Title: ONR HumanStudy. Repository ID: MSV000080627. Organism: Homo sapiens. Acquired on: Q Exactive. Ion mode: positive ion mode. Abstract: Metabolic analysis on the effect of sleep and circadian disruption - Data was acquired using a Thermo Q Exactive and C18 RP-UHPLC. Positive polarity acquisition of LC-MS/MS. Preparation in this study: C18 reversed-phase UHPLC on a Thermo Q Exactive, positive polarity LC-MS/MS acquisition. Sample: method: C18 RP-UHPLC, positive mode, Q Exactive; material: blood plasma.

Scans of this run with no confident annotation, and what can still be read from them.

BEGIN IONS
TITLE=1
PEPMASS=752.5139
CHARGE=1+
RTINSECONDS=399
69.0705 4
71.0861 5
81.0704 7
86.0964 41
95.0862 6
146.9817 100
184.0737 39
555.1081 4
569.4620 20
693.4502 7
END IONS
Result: Tentatively the lipid PC 32:2 (C40H76NO8P, [M+Na]+). (p = 0.53).
Peak assignments: 693.4502 = C37H67NaO8P+ loss of C3H9N; 146.9817 = C2H5NaO4P+; 95.0862 = C7H11+; 86.0964 = C5H12N+; 81.0704 = C6H9+; 71.0861 = C5H11+; 69.0705 = C5H9+

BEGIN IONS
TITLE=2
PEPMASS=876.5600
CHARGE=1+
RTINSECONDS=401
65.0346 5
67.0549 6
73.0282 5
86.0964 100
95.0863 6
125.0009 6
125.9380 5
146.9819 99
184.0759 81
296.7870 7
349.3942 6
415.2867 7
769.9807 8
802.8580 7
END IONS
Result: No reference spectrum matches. No confident formula. By mass alone: 95.0863 C7H11+, 86.0964 C5H12N+, 73.0282 C3H5O2+, 67.0549 C5H7+.

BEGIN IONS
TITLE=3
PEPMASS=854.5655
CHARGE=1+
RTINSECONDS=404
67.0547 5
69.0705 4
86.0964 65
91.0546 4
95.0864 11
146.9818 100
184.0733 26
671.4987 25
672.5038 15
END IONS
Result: Likely formula C48H82NO8P ([M+Na]+, ion C48H82NNaO8P+). Likely class: Glycerophospholipids. (p = 0.90).
Peak assignments: 146.9818 = C2H5NaO4P+; 95.0864 = C7H11+; 91.0546 = C7H7+; 86.0964 = C5H12N+; 69.0705 = C5H9+; 67.0547 = C5H7+

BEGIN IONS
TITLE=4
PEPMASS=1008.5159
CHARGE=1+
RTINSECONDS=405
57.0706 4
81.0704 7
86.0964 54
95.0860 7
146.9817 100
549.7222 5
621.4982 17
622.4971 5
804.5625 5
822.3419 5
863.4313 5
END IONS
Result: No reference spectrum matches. No confident formula. By mass alone: 95.0860 C7H11+, 86.0964 C5H12N+, 81.0704 C6H9+.

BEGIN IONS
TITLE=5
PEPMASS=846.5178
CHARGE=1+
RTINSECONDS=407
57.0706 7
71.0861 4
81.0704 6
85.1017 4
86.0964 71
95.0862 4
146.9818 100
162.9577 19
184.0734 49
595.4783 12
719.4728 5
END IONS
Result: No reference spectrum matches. No confident formula. By mass alone: 86.0964 C5H12N+, 81.0704 C6H9+, 57.0706 C4H9+.

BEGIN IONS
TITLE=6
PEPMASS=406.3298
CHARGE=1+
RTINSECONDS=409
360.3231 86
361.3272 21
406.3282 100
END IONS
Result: Ion formula probably C25H44NO3+. A better scan would help confirm this.

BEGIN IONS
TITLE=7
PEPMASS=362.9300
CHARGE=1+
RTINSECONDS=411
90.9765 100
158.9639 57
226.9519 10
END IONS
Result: Probably not a sample metabolite as such: salt cluster ion, C2H9O10SNa6+. (p = 0.97)

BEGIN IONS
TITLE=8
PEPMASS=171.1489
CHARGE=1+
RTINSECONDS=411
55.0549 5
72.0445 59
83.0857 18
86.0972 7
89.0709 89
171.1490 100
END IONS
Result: Likely formula C9H18N2O ([M+H]+, ion C9H19N2O+). (p = 0.89).
Candidates for C9H18N2O [M+H]+, with the chance of each: 0.28 3-Cyclohexyl-1,1-dimethylurea, CN(C)C(=O)NC1CCCCC1; 0.72 none of these
Peak assignments: 171.1490 = precursor; 89.0709 = C3H9N2O+ loss of C6H10; 86.0972 = C5H12N+ loss of C4H7NO; 83.0857 = C6H11+ loss of C3H8N2O; 72.0445 = C3H6NO+ loss of C6H13N; 55.0549 = C4H7+

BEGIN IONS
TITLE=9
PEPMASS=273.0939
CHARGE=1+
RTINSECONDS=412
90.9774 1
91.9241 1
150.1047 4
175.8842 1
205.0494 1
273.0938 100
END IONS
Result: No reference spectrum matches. Formula candidates: C16H17O2S+ 0.09.

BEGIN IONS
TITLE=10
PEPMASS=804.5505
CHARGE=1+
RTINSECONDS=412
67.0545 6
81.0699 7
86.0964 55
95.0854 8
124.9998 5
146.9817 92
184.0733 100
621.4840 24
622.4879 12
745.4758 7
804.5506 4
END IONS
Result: Ion formula probably C44H80NNaO8P+. Likely class: Glycerophospholipids. (p = 0.88).
Peak assignments: 804.5506 = precursor; 745.4758 = C41H71NaO8P+ loss of C3H9N; 146.9817 = C2H5NaO4P+; 95.0854 = C7H11+; 86.0964 = C5H12N+; 81.0699 = C6H9+; 67.0545 = C5H7+

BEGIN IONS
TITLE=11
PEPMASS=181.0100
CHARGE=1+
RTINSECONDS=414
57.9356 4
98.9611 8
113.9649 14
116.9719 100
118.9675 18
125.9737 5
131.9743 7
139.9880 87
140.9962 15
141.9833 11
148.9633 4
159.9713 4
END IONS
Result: Reads as inorganic or metal-containing ion. A better scan would help confirm this. (p = 0.76)

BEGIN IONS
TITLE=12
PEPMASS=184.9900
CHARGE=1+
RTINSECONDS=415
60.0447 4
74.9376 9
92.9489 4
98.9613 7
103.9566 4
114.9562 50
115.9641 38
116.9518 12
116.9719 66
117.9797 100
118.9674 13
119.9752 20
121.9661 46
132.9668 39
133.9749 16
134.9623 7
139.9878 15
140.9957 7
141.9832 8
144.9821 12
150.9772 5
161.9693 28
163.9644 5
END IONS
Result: Reads as inorganic or metal-containing ion. (p = 0.80)

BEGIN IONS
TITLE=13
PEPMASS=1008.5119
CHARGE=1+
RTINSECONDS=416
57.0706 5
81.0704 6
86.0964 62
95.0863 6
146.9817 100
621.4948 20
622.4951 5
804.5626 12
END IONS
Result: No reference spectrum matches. No confident formula. By mass alone: 95.0863 C7H11+, 86.0964 C5H12N+, 81.0704 C6H9+, 57.0706 C4H9+.

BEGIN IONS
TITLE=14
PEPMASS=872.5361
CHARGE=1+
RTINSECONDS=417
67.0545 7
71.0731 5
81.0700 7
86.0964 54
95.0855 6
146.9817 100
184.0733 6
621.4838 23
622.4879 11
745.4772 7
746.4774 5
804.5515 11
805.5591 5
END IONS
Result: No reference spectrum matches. No confident formula. By mass alone: 95.0855 C7H11+, 86.0964 C5H12N+, 81.0700 C6H9+, 67.0545 C5H7+.

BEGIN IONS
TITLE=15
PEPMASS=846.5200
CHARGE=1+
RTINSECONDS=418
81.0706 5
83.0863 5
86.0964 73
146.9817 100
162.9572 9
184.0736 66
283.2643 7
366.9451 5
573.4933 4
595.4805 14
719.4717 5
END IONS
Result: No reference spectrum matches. No confident formula. By mass alone: 86.0964 C5H12N+, 81.0706 C6H9+.
